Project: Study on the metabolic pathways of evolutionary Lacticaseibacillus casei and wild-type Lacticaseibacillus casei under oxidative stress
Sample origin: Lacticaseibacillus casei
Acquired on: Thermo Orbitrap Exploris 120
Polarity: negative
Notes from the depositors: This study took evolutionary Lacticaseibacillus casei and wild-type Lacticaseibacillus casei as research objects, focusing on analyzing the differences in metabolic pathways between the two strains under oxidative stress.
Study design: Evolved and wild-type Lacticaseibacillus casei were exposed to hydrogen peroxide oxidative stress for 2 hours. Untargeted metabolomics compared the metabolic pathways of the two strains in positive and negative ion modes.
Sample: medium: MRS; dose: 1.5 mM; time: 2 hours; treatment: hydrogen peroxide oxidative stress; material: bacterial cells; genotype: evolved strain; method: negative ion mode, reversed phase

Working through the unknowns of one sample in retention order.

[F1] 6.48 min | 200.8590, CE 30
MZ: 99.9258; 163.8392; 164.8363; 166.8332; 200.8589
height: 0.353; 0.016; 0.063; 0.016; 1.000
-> Likely inorganic or metal-containing ion. Confidence 0.80.

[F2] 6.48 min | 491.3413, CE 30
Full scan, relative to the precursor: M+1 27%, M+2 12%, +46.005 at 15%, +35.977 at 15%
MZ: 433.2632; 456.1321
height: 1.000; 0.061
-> Tentative formulas, best first: C26H51O6S-, score 0.21.

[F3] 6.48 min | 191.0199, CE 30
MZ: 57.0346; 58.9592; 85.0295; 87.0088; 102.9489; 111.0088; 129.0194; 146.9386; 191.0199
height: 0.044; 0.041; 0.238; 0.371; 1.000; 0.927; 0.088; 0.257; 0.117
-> The ion is C6H7O7-. Class: Carboxylic acids and derivatives. Confidence 1.00.
Fragment ions: m/z 191.0199 precursor | m/z 129.0194 C5H5O4- | m/z 111.0088 C5H3O3- | m/z 87.0088 C3H3O3- | m/z 85.0295 C4H5O2- | m/z 57.0346 C3H5O-

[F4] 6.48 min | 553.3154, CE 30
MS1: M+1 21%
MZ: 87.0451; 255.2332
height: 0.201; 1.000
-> Ion formula probably C26H50O10P-.
Fragment ions: m/z 255.2332 C16H31O2- | m/z 87.0451 C4H7O2-

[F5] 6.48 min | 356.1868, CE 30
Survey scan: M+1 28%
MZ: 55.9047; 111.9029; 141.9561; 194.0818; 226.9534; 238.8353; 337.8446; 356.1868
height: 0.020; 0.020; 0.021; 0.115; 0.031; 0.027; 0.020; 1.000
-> Likely formula C21H27NO4 ([M-H]-, ion C21H26NO4-).

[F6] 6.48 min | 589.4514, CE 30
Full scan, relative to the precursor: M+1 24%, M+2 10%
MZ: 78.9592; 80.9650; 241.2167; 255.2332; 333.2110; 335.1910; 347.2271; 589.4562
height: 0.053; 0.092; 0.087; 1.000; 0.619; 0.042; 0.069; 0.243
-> Tentative formulas, best first: C33H65O6S-, score 0.28.

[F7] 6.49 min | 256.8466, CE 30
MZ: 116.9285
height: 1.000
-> Likely inorganic or metal-containing ion. Confidence 0.80.

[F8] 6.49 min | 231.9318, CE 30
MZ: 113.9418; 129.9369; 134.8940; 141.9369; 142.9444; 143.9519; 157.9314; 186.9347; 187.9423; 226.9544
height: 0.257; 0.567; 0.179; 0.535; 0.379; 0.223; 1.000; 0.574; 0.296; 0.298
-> Likely inorganic or metal-containing ion. Confidence 0.80.

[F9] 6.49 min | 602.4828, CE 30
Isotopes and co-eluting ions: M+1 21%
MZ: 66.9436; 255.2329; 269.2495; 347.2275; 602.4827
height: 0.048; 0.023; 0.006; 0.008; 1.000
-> Ion formula probably C34H68NO5S-.

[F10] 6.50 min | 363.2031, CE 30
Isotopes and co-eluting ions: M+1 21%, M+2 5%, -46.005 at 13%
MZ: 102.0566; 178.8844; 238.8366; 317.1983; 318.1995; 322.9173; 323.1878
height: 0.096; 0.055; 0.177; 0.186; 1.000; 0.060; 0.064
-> Precursor loses CH2O2 to 317.1983. By mass alone: 102.0566 C4H8NO2-.

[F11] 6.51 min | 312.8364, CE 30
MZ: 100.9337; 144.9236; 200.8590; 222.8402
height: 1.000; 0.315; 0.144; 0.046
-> Likely inorganic or metal-containing ion. Confidence 0.80.

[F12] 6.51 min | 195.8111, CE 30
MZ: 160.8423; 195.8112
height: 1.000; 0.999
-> Likely inorganic or metal-containing ion. A better scan would help confirm this. Confidence 0.77.

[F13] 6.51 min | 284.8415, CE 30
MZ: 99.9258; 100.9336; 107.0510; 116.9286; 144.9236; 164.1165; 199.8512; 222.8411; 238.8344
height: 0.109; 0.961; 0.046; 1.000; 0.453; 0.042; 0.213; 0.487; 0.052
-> Likely inorganic or metal-containing ion. Confidence 0.80.

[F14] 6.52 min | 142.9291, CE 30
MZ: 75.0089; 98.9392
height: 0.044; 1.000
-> Likely inorganic or metal-containing ion. Confidence 0.80.

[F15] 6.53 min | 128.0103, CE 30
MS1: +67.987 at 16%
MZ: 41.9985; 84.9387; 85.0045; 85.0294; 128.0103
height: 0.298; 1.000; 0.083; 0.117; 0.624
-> The ion is C3H2N3O3-. A better scan would help confirm this.

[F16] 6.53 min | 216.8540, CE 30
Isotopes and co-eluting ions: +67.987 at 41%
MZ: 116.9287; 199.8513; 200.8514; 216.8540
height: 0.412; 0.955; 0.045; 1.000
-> Likely inorganic or metal-containing ion. Confidence 0.80.

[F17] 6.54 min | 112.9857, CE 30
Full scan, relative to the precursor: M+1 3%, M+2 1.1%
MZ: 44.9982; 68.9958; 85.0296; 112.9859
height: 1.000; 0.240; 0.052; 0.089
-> The ion is C2F3O2-. Some main peaks are unassigned, so the spectrum may be mixed.

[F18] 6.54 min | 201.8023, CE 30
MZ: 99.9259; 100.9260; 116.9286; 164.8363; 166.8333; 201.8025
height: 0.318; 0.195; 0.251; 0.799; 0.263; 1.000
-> Likely inorganic or metal-containing ion. Confidence 0.80.

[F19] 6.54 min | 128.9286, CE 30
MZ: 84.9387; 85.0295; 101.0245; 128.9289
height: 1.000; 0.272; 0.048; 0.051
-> Likely inorganic or metal-containing ion. Confidence 0.80. The spectrum may be mixed.
